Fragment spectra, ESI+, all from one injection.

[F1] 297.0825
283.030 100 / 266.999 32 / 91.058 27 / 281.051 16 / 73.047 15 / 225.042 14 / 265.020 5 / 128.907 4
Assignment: Probably not a sample metabolite as such: iron adduct ion, FeC10H25O4S+. RT = 4.0 min

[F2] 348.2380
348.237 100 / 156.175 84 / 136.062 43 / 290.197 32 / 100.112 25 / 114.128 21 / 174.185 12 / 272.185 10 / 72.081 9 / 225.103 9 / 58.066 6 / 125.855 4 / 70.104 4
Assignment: Small ions: 174.185 C10H24NO+, 156.175 C10H22N+, 136.062 C5H6N5+, 114.128 C7H16N+, 100.112 C6H14N+, 72.081 C4H10N+, 58.066 C3H8N+. RT = 4.0 min

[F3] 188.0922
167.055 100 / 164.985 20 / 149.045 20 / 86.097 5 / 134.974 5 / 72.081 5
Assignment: Likely siloxane background ion. RT = 4.0 min

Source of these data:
Organism or sample type: Escherichia coli
MS platform: Q Exactive HF
Preparation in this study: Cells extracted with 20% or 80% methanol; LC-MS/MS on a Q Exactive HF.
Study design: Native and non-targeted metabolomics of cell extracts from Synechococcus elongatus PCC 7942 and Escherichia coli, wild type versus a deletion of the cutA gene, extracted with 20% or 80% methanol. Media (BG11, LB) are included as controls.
Genotype: cutA deletion
Extract: 20% methanol
Data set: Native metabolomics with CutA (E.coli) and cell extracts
Tags: Native metabolomics, CutA
